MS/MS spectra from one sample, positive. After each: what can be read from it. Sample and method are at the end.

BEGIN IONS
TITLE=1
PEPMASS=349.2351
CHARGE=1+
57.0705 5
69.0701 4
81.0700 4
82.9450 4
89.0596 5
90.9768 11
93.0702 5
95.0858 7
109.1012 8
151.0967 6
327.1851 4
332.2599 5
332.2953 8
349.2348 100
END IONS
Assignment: Tentative composition C19H34NaO4+. Another ion of the same compound would help confirm this. Observed at 341 s.

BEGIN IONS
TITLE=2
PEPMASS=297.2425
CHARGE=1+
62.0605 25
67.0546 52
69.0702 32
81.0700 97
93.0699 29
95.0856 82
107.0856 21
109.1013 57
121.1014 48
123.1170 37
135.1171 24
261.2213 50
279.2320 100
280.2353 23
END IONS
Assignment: Tentatively the lipid FA 18:1;O2 (C18H34O4, [M+H-H2O]+). Observed at 345 s.
Assigned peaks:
- 67.0546: C5H7+
- 69.0702: C5H9+
- 81.0700: C6H9+
- 93.0699: C7H9+
- 95.0856: C7H11+
- 107.0856: C8H11+
- 109.1013: C8H13+
- 121.1014: C9H13+
- 123.1170: C9H15+
- 135.1171: C10H15+
- 261.2213: C18H29O+
- 279.2320: C18H31O2+

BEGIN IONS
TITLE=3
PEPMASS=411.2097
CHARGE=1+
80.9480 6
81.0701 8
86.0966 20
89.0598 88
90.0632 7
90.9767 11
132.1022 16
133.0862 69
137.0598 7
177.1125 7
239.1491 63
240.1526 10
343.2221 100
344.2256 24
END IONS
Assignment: Tentative formulas, best first: C18H32N2NaO7+, score 0.09. Small ions: 133.0862 C6H13O3+, 132.1022 C6H14NO2+, 89.0598 C4H9O2+, 86.0966 C5H12N+, 81.0701 C6H9+. Observed at 338 s.

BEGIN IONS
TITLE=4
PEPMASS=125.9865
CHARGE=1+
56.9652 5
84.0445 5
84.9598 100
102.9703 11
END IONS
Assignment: Probably not a sample metabolite as such: calcium adduct ion, CaC3H4NO2+. Observed at 338 s.

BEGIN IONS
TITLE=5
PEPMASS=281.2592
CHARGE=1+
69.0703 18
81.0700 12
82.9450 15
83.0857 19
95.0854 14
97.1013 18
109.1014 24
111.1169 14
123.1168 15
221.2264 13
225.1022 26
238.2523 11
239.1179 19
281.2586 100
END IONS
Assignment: Tentative composition C17H33N2O+. This scan alone may not settle the call. Observed at 338 s.
Assigned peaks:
- 69.0703: C5H9+
- 81.0700: C6H9+
- 83.0857: C6H11+
- 95.0854: C7H11+
- 97.1013: C7H13+
- 109.1014: C8H13+
- 111.1169: C8H15+
- 123.1168: C9H15+
- 221.2264: C16H29+
- 238.2523: C16H32N+
- 281.2586: C17H33N2O+ (precursor)

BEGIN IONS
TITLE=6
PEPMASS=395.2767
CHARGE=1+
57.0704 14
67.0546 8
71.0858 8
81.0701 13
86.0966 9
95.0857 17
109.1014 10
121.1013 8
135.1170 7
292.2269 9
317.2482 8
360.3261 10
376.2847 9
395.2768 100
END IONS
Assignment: Small ions: 135.1170 C10H15+, 121.1013 C9H13+, 109.1014 C8H13+, 95.0857 C7H11+, 86.0966 C5H12N+, 81.0701 C6H9+, 71.0858 C5H11+, 67.0546 C5H7+, 57.0704 C4H9+. Observed at 338 s.

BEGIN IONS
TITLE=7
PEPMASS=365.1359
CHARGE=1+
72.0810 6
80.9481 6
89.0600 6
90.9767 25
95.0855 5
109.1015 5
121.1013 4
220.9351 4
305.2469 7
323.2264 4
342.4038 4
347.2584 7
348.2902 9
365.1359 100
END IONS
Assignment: Tentative composition C20H22NaO5+. This scan alone may not settle the call. Observed at 337 s.

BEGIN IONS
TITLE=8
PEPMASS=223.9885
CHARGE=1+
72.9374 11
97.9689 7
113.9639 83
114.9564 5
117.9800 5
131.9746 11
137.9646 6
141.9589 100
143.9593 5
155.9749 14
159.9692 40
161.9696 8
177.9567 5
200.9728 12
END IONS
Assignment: Likely inorganic or metal-containing ion. Observed at 340 s.

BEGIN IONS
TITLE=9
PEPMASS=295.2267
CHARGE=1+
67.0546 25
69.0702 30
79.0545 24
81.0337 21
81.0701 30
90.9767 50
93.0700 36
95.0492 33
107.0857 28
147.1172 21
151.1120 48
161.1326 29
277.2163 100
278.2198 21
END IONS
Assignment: Tentatively the lipid FA 18:3;O (C18H30O3, [M+H]+). Observed at 342 s.
Assigned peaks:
- 67.0546: C5H7+
- 69.0702: C5H9+
- 79.0545: C6H7+
- 81.0337: C5H5O+
- 81.0701: C6H9+
- 93.0700: C7H9+
- 95.0492: C6H7O+
- 107.0857: C8H11+
- 147.1172: C11H15+
- 151.1120: C10H15O+
- 161.1326: C12H17+
- 277.2163: C18H29O2+

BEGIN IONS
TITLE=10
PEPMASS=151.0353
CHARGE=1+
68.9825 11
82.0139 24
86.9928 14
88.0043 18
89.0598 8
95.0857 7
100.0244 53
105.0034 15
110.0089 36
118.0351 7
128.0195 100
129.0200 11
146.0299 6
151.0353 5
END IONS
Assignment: Probably not a sample metabolite as such: magnesium adduct ion, MgC5H7N2O2+. Observed at 346 s.

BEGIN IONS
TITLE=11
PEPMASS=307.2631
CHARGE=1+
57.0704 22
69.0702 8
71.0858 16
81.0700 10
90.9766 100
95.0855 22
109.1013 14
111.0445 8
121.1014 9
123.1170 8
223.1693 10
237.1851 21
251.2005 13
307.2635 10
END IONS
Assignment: The ion is C20H35O2+. Observed at 342 s.
Assigned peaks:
- 57.0704: C4H9+
- 69.0702: C5H9+
- 71.0858: C5H11+
- 81.0700: C6H9+
- 95.0855: C7H11+
- 109.1013: C8H13+
- 111.0445: C6H7O2+
- 121.1014: C9H13+
- 123.1170: C9H15+
- 223.1693: C14H23O2+
- 237.1851: C15H25O2+
- 251.2005: C16H27O2+
- 307.2635: C20H35O2+ (precursor)

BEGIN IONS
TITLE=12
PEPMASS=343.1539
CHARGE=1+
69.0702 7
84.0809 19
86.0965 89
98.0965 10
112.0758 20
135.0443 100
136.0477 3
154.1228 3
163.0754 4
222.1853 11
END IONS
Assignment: Small ions: 112.0758 C6H10NO+, 98.0965 C6H12N+, 86.0965 C5H12N+, 84.0809 C5H10N+, 69.0702 C5H9+. Observed at 341 s.

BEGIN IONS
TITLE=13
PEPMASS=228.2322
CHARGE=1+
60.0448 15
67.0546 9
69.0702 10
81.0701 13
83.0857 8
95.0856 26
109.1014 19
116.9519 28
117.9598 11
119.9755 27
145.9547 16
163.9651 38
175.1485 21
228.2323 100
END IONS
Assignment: Tentative composition C14H30NO+. This scan alone may not settle the call. Observed at 346 s.

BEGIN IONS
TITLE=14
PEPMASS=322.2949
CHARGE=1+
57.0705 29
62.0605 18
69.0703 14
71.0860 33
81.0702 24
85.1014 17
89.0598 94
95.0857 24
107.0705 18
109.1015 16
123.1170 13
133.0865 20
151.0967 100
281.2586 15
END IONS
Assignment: Tentatively 2-[2-(2-undecoxyethoxy)ethoxy]ethanol, CCCCCCCCCCCOCCOCCOCCO or a related isomer (C17H36O4, [M+NH4]+). Class: Organooxygen compounds. Observed at 346 s.
Chance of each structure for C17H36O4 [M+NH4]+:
- 66% 2-[2-(2-undecoxyethoxy)ethoxy]ethanol, CCCCCCCCCCCOCCOCCOCCO
- 34% not listed
Assigned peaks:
- 57.0705: C4H9+
- 69.0703: C5H9+
- 71.0860: C5H11+
- 81.0702: C6H9+
- 85.1014: C6H13+
- 95.0857: C7H11+
- 107.0705: C4H11O3+
- 109.1015: C8H13+
- 123.1170: C9H15+
- 151.0967: C6H15O4+

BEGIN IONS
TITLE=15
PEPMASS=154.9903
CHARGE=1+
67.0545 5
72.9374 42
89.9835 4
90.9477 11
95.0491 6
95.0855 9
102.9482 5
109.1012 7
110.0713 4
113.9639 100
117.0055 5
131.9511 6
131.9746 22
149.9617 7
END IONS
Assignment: Likely inorganic or metal-containing ion. Observed at 346 s.

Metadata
Sample origin: Homo sapiens
Instrument: Q Exactive
Preparation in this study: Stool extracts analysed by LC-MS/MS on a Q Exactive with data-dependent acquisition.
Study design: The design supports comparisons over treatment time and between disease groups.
Clinical group: inflammatory bowel disease
Material: feces
Time: week 1
Study: Untargeted Metabolomics Samples UCSD
Accession: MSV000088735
